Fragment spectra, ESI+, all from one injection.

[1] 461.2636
73.029	153	C3H5O2+
81.034	106	C5H5O+
81.070	63	C6H9+
89.060	192
93.070	94	C7H9+
95.086	121	C7H11+
96.045	79	C5H6NO+
107.050	68	C7H7O+
107.086	96	C8H11+
119.086	77	C9H11+
121.065	187	C8H9O+
121.102	74	C9H13+
133.086	109
133.102	61	C10H13+
135.080	875	C9H11O+
135.117	83	C10H15+
145.101	161	C11H13+
148.040	93	C8H6NO2+
149.096	220	C10H13O+
163.112	586	C11H15O+
166.122	145	C10H16NO+
192.139	65	C12H18NO+
194.045	99	C9H8NO4+
218.118	190	C13H16NO2+
222.113	177	C12H16NO3+
234.113	56	C13H16NO3+
236.128	355	C13H18NO3+
248.128	134	C14H18NO3+
250.181	63	C15H24NO2+
264.123	999	C14H18NO4+
265.127	75
281.148	232	C14H21N2O4+
294.132	53
362.212	59	C24H28NO2+
380.223	168	C24H30NO3+
426.226	103	C25H32NO5+
Annotation: Ion formula probably C25H37N2O6+. Estimated probability 0.90. Observed at 3.5 min.

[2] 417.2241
57.070	25	C4H9+
73.029	272	C3H5O2+
80.966	21
89.060	404
90.063	42
93.070	39	C7H9+
95.049	25	C6H7O+
95.086	25	C7H11+
105.070	24	C8H9+
107.085	24	C8H11+
109.065	25	C7H9O+
109.101	37	C8H13+
121.065	23	C8H9O+
121.101	24	C9H13+
123.081	27	C8H11O+
131.086	25	C10H11+
133.086	255
135.081	50	C9H11O+
143.933	24
163.110	22
168.065	24
177.112	48
183.223	22
187.148	23	C14H19+
219.100	321	C11H16NaO3+
222.149	33
251.125	562	C12H20NaO4+
251.148	31	C11H23O6+
252.128	25
268.154	34
324.053	22
332.236	30
333.236	21
383.754	21
385.198	322	C21H30NaO5+
417.224	999	C22H34NaO6+ (precursor)
Annotation: Ion C22H34NaO6+, likely [M+Na]+ of C22H34O6; structure open. Estimated probability 0.86. Observed at 3.5 min.

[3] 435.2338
79.054	19
81.034	26	C5H5O+
81.070	25	C6H9+
84.044	31
93.070	24	C7H9+
95.049	18
95.085	33	C7H11+
107.049	20
107.085	28	C8H11+
119.085	26	C9H11+
121.101	19
122.059	27
123.117	17
131.086	26	C10H11+
133.101	34	C10H13+
135.080	158	C9H11O+
149.096	34	C10H13O+
163.111	31	C11H15O+
168.065	80
190.123	20
209.116	28	C10H18NaO3+
236.128	20
253.104	64	C11H18NaO5+
255.119	28
267.119	28
272.172	31
285.131	159	C12H22NaO6+
343.187	196	C19H28NaO4+
344.193	70
345.202	69
359.220	21
403.209	592	C21H32NaO6+
404.211	61
416.241	31
417.225	62	C22H34NaO6+
435.234	999	C22H36NaO7+ (precursor)
Annotation: Ion formula probably C22H36NaO7+. This ion alone may not settle the call. Estimated probability 0.60. Observed at 3.5 min.

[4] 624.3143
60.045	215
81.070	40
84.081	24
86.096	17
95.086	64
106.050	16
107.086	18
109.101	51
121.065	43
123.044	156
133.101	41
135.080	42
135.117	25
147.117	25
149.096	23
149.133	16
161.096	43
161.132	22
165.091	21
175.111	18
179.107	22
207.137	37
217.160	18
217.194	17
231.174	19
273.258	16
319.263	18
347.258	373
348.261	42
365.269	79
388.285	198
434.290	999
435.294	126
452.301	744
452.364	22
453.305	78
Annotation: Small ions: 123.044 C7H7O2+, 109.101 C8H13+, 95.086 C7H11+, 60.045 C2H6NO+. Observed at 3.5 min.

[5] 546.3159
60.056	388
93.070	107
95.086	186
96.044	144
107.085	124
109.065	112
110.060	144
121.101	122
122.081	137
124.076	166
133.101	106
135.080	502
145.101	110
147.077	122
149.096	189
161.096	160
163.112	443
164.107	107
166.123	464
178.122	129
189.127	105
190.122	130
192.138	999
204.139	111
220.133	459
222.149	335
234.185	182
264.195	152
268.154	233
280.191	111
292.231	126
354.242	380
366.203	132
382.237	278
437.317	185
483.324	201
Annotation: Small ions: 166.123 C10H16NO+, 164.107 C10H14NO+, 163.112 C11H15O+, 149.096 C10H13O+, 147.077 C5H11N2O3+, 145.101 C11H13+, 135.080 C9H11O+, 133.101 C10H13+, 124.076 C7H10NO+, 122.081 C4H12NO3+, 121.101 C9H13+, 110.060 C6H8NO+, 109.065 C7H9O+, 107.085 C8H11+, 96.044 C5H6NO+, 95.086 C7H11+, 93.070 C7H9+. Formula candidates: C29H44N3O7+ (96% of fragment height). Observed at 3.5 min.

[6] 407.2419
67.055	81	C5H7+
79.054	114	C6H7+
81.070	153	C6H9+
91.054	101	C7H7+
93.070	248	C7H9+
95.049	68	C6H7O+
95.085	140	C7H11+
97.065	113	C6H9O+
105.070	191	C8H9+
107.085	193	C8H11+
109.101	70	C8H13+
111.044	999	C6H7O2+
119.086	135	C9H11+
121.101	327	C9H13+
125.060	102	C7H9O2+
131.085	330	C10H11+
133.101	186	C10H13+
135.080	86	C9H11O+
145.101	174	C11H13+
147.080	69	C10H11O+
149.096	290	C10H13O+
153.091	101	C9H13O2+
159.080	71	C11H11O+
159.117	68	C12H15+
161.096	88	C11H13O+
165.091	69	C10H13O2+
167.107	115	C10H15O2+
177.091	141	C11H13O2+
179.107	98	C11H15O2+
181.122	104	C11H17O2+
191.106	66	C12H15O2+
197.117	175	C11H17O3+
271.168	77	C18H23O2+
297.184	230	C20H25O2+
325.179	176	C21H25O3+
357.206	85	C22H29O4+
Annotation: Ion C23H35O6+, likely [M+H]+ of C23H34O6; structure open. Estimated probability 0.84. Observed at 3.5 min.

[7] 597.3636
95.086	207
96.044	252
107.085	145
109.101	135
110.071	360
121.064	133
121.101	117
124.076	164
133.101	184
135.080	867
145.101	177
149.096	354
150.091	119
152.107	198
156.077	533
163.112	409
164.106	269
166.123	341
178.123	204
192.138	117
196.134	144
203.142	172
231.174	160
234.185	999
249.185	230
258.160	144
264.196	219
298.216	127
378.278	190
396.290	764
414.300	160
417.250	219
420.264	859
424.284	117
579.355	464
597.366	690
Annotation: Neutral losses: H2O to 579.355. Small ions: 166.123 C10H16NO+, 163.112 C11H15O+, 156.077 C6H10N3O2+, 152.107 C9H14NO+, 150.091 C9H12NO+, 149.096 C10H13O+, 145.101 C11H13+, 135.080 C9H11O+, 133.101 C10H13+, 124.076 C7H10NO+, 121.101 C9H13+, 110.071 C5H8N3+, 109.101 C8H13+, 107.085 C8H11+, 96.044 C5H6NO+, 95.086 C7H11+. Formula candidates: C33H49N4O6+ (100% of fragment height). Observed at 3.5 min.

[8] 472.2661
292.151	12
304.151	65	C15H23NNaO4+
305.155	18
322.162	737	C15H25NNaO5+
323.165	219
324.167	15
454.257	23
455.258	14
472.267	999	C25H39NNaO6+ (precursor)
Annotation: Ion formula probably C25H39NNaO6+. Estimated probability 0.80. Observed at 3.6 min.
Chance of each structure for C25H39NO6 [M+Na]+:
- $:00in-source, COC(=O)C=CC(O)C(O)CCC(C)=CC1C=C(C)C(C)C2C(CC(C)C)NC(=O)C12O (9%)
- CCCCCCC(C)C=C(C)C=CC(=O)NC1=CC(O)(CCCCC(=O)O)C(O)CC1=O (in silico) (3%)
- other (88%)

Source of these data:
Source given for the study: environmental samples
Mass spectrometer: Q Exactive
Preparation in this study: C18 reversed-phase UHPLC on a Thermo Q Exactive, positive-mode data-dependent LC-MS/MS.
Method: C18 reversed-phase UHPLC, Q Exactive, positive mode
Project: EMP 500 Metabolomics
Accession: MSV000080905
